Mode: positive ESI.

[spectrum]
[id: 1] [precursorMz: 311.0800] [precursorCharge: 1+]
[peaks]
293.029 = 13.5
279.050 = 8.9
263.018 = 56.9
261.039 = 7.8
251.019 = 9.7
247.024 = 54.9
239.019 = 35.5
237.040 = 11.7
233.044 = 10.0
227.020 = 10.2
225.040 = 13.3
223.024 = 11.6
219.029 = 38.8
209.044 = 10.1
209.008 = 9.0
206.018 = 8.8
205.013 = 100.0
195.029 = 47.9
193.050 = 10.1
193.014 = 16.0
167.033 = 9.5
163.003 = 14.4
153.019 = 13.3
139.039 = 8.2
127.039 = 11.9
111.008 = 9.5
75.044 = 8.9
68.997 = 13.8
Fragments with one fitting formula: 127.039 C6H7O3+, 111.008 C5H3O3+, 75.044 C3H7O2+. tR 0.7 min.

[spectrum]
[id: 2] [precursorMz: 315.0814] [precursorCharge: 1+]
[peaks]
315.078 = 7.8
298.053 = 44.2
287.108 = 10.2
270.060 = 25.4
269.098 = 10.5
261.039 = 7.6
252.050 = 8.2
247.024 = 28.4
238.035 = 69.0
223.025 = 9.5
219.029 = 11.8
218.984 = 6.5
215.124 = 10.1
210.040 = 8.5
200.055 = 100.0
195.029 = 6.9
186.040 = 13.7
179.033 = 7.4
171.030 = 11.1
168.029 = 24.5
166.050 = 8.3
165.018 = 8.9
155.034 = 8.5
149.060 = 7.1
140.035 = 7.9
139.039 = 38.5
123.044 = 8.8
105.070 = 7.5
Neutral losses: CH3NO to 270.060, C5H7NO3 to 186.040. Fragments with one fitting formula: 140.035 C6H6NO3+, 105.070 C8H9+. tR 0.7 min.

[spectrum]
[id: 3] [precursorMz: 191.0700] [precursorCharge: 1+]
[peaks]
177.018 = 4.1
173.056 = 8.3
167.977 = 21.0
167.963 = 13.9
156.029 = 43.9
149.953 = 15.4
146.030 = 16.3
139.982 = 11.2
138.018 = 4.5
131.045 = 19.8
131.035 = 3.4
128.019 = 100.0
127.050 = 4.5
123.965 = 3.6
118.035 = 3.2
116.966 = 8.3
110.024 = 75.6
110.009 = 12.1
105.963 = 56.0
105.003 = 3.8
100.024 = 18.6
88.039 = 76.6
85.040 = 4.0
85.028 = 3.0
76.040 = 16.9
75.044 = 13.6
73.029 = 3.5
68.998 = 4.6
Tentative composition C11H11O3+. This spectrum alone may not be enough to confirm it. Some main peaks are unassigned, so the spectrum may be mixed. tR 0.7 min.

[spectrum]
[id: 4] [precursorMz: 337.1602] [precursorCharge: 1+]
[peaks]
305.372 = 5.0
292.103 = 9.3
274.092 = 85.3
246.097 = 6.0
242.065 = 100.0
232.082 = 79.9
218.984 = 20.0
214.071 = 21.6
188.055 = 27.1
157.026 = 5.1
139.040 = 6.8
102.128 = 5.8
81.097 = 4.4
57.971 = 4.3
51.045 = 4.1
Fragments with one fitting formula: 139.040 C7H7O3+, 102.128 C6H16N+. tR 0.7 min.

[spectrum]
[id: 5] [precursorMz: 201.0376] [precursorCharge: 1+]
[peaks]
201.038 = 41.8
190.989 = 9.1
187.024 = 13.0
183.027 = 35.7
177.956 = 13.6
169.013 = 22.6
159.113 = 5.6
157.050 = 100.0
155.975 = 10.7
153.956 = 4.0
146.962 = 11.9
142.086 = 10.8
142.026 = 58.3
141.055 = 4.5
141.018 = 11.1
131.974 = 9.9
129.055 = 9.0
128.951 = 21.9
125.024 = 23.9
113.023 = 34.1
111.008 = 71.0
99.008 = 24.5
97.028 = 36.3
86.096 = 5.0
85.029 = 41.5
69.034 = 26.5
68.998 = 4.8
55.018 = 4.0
Likely formula C8H8O6 ([M+H]+, ion C8H9O6+). tR 0.7 min.
Peak formulas, by exact mass: 55.018: C3H3O+ | 68.998: C3HO2+ | 69.034: C4H5O+ | 85.029: C4H5O2+ | 97.028: C5H5O2+ | 99.008: C4H3O3+ | 111.008: C5H3O3+ (loss of C3H6O3) | 113.023: C5H5O3+ (loss of C3H4O3) | 125.024: C6H5O3+ (loss of C2H4O3) | 129.055: C6H9O3+ (loss of C2O3) | 141.018: C6H5O4+ (loss of C2H4O2) | 142.026: C6H6O4+• | 157.050: C7H9O4+ (loss of CO2) | 169.013: C7H5O5+ (loss of CH4O) | 187.024: C7H7O6+ (loss of CH2) | 201.038: C8H9O6+ precursor

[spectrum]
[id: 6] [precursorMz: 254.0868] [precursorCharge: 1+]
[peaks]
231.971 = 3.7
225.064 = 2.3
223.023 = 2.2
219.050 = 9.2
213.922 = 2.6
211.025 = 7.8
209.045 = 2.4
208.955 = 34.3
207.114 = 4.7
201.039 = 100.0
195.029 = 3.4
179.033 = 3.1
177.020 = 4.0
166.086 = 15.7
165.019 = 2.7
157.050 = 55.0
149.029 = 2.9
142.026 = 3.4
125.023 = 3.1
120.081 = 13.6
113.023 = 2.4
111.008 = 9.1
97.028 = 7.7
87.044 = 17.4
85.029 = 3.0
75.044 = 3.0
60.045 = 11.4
Tentative composition C8H16NO8+. Another ion of the same compound would help confirm this. tR 0.7 min.
Peak formulas, by exact mass: 60.045: C2H6NO+ | 87.044: C4H7O2+ | 97.028: C5H5O2+ | 111.008: C5H3O3+ | 157.050: C7H9O4+ (loss of CH7NO4) | 201.039: C8H9O6+ (loss of 2 H2O + NH3) | 219.050: C8H11O7+ (loss of H2O + NH3)

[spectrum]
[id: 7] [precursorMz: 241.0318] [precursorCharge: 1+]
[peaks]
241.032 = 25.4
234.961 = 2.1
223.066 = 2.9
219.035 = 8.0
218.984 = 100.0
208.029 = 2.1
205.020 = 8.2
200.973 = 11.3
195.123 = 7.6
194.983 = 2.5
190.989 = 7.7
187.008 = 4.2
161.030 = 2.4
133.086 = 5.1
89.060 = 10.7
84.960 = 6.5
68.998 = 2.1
Composition C8H10NaO7+; not identified further. Another ion of the same compound would help confirm this. Some main peaks are unassigned, so the spectrum may be mixed. tR 0.8 min.

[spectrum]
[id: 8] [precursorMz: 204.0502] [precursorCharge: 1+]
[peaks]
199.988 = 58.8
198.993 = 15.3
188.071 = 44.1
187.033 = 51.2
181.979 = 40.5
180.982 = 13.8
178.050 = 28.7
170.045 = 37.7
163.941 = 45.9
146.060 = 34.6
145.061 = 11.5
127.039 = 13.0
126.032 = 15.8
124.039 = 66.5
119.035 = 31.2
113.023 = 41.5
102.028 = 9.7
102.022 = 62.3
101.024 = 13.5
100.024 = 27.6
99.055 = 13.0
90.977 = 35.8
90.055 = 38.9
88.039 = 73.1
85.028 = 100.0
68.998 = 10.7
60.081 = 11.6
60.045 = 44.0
Tentative composition C7H10NO6+. tR 0.8 min.

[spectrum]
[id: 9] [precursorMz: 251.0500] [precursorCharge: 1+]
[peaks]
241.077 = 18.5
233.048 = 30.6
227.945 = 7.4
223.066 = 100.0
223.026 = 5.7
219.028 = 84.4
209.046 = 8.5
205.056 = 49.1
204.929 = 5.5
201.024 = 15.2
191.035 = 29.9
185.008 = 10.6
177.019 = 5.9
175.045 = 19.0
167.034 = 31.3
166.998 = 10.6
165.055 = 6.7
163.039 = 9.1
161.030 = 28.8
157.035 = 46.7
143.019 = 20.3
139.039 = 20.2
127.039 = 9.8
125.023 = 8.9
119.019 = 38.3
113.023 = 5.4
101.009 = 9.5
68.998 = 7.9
Fragments with one fitting formula: 139.039 C7H7O3+, 113.023 C5H5O3+. tR 0.8 min.

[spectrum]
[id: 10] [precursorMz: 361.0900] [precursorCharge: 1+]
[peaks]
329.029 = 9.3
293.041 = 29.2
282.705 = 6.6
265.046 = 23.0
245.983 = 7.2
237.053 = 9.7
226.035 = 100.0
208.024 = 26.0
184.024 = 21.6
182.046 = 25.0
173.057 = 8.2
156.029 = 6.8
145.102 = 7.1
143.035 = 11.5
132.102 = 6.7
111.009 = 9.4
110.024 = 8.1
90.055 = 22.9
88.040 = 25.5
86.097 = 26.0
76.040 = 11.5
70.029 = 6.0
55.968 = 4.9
Formula candidates: C12H18N4O7P+ 0.13. Fragments with one fitting formula: 145.102 C11H13+, 132.102 C6H14NO2+, 111.009 C5H3O3+, 110.024 C5H4NO2+, 90.055 C3H8NO2+, 88.040 C3H6NO2+, 86.097 C5H12N+, 76.040 C2H6NO2+, 70.029 C3H4NO+. tR 0.8 min.

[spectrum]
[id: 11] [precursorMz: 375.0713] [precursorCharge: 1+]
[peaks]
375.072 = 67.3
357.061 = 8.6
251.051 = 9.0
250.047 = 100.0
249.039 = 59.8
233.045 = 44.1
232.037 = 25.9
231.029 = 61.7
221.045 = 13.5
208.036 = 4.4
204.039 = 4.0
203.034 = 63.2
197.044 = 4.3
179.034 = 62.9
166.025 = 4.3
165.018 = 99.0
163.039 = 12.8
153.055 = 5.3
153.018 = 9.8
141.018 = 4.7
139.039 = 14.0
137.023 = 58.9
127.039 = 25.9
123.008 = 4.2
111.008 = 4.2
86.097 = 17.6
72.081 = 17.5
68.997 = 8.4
Formula candidates: C10H21N2O9P2+ 0.09. Fragments with one fitting formula: 153.055 C8H9O3+, 86.097 C5H12N+, 72.081 C4H10N+. tR 0.9 min.

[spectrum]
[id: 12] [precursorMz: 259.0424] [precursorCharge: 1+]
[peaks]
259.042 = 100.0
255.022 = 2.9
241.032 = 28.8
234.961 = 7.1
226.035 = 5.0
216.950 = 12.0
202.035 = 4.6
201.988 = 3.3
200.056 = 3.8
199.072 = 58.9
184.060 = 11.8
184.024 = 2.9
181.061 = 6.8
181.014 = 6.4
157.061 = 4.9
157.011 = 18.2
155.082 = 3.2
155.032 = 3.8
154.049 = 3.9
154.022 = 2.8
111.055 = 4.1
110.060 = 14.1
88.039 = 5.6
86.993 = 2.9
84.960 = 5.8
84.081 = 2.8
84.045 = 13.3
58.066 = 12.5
Tentative composition C8H12NaO8+. Another ion of the same compound would help confirm this. tR 0.9 min.

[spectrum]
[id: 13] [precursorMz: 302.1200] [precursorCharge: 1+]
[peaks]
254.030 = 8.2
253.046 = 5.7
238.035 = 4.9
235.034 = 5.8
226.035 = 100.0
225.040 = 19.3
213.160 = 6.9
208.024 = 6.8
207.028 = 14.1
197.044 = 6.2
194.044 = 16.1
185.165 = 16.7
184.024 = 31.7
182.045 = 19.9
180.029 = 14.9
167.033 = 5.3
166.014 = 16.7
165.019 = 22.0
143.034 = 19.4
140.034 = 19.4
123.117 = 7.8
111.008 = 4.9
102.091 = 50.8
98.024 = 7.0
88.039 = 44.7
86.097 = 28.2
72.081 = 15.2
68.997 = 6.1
Fragments with one fitting formula: 123.117 C9H15+, 98.024 C4H4NO2+, 88.039 C3H6NO2+, 86.097 C5H12N+, 72.081 C4H10N+. tR 0.9 min.

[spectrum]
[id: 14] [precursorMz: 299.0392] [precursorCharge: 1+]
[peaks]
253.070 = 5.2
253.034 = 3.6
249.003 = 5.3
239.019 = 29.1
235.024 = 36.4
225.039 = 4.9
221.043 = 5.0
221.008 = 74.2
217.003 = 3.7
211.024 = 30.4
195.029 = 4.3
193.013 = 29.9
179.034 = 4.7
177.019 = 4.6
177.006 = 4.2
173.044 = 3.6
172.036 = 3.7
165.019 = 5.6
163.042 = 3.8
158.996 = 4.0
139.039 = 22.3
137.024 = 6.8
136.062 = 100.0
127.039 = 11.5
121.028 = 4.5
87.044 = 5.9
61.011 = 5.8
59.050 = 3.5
Tentative composition C12H11O9+. tR 1.0 min.
Peak formulas, by exact mass: 87.044: C4H7O2+ | 121.028: C7H5O2+ | 127.039: C6H7O3+ | 137.024: C7H5O3+ | 139.039: C7H7O3+ | 165.019: C8H5O4+ | 177.019: C9H5O4+ | 179.034: C9H7O4+ | 193.013: C9H5O5+ | 195.029: C9H7O5+ | 211.024: C9H7O6+ (loss of C3H4O3) | 221.043: C11H9O5+ (loss of CH2O4) | 225.039: C10H9O6+ (loss of C2H2O3) | 235.024: C11H7O6+ (loss of CH2O2 + H2O) | 239.019: C10H7O7+ (loss of C2H4O2)

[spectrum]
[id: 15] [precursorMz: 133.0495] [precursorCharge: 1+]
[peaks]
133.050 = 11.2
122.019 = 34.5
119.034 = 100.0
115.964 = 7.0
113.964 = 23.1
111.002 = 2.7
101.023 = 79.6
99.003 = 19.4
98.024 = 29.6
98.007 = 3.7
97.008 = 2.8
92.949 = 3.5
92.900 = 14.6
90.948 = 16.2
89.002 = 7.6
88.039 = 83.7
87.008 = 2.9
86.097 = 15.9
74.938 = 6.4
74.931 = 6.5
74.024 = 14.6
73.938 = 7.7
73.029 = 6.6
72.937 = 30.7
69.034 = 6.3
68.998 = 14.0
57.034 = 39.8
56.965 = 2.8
Neutral losses: CH4O to 101.023. Fragments with one fitting formula: 101.023 C4H5O3+, 88.039 C3H6NO2+, 74.024 C2H4NO2+, 73.029 C3H5O2+, 69.034 C4H5O+, 57.034 C3H5O+. tR 1.0 min.

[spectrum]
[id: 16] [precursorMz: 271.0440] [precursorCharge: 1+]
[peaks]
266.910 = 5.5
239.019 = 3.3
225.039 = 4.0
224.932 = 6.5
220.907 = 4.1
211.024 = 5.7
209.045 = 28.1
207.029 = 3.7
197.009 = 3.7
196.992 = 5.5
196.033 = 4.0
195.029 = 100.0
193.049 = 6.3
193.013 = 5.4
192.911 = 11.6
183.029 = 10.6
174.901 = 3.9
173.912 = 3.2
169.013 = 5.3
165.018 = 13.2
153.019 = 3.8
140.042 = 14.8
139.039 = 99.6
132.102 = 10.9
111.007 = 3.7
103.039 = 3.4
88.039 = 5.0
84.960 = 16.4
Tentative composition C11H11O8+. tR 1.1 min.
Peak formulas, by exact mass: 139.039: C7H7O3+ | 165.018: C8H5O4+ | 169.013: C7H5O5+ | 183.029: C8H7O5+ (loss of C3H4O3) | 193.013: C9H5O5+ (loss of C2H6O3) | 193.049: C10H9O4+ (loss of CH2O4) | 195.029: C9H7O5+ (loss of C2H4O3) | 209.045: C10H9O5+ (loss of CH2O3) | 211.024: C9H7O6+ (loss of C2H4O2) | 225.039: C10H9O6+ (loss of CH2O2)

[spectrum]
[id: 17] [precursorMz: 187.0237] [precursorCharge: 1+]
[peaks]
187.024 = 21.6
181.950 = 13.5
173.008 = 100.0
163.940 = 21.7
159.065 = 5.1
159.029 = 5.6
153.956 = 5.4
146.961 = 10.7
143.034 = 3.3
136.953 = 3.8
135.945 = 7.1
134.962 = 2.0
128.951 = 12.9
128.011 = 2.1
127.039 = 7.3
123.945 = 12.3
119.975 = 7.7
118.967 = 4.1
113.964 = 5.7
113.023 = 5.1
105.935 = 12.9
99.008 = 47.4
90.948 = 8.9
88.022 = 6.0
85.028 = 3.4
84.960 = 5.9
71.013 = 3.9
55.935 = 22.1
Likely formula C7H6O6 ([M+H]+, ion C7H7O6+). tR 1.1 min.
Peak formulas, by exact mass: 99.008: C4H3O3+ (loss of C3H4O3) | 113.023: C5H5O3+ (loss of C2H2O3) | 159.029: C6H7O5+ (loss of CO) | 173.008: C6H5O6+ (loss of CH2) | 187.024: C7H7O6+ precursor

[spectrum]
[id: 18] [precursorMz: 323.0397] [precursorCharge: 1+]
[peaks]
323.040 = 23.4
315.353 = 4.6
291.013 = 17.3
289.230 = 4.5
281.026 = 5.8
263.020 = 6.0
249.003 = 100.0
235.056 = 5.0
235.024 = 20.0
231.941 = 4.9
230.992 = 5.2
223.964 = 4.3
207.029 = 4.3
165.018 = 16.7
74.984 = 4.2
Tentative composition C14H11O9+. tR 1.1 min.
Peak formulas, by exact mass: 165.018: C8H5O4+ | 207.029: C10H7O5+ | 235.024: C11H7O6+ (loss of C3H4O3) | 263.020: C12H7O7+ (loss of C2H4O2) | 291.013: C13H7O8+ (loss of CH4O) | 323.040: C14H11O9+ precursor

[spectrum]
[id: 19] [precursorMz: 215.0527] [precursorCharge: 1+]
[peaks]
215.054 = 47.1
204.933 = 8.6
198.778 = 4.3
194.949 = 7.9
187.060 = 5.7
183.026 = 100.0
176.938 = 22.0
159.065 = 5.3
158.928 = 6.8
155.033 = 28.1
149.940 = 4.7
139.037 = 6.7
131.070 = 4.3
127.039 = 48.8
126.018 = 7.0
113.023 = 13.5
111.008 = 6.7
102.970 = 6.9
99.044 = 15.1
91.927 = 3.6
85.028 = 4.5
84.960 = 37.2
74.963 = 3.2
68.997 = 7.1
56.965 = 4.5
Likely formula C7H12O6 ([M+Na]+, ion C7H12NaO6+). tR 1.2 min.
Candidates for C7H12O6 [M+Na]+, with the chance of each: 3,3-dimethoxypentanedioic acid, COC(CC(=O)O)(CC(=O)O)OC (0.10) | 4,5-dihydroxy-6-methoxyoxane-2-carboxylic acid, COC1OC(C(=O)O)CC(O)C1O (0.04) | something else (0.86)
Peak formulas, by exact mass: 68.997: C3HO2+ | 85.028: C4H5O2+ | 99.044: C5H7O2+ | 111.008: C5H3O3+ | 113.023: C5H5O3+ | 127.039: C6H7O3+ (loss of CH5NaO3) | 131.070: C6H11O3+ (loss of CHNaO3) | 139.037: C5H8NaO3+ (loss of C2H4O3) | 183.026: C6H8NaO5+ (loss of CH4O) | 215.054: C7H12NaO6+ precursor

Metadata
Source given for the study: environmental samples
Instrument: Q Exactive
Preparation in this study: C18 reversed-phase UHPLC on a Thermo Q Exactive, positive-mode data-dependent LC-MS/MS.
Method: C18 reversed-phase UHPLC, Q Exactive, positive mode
Dataset: EMP 500 Metabolomics
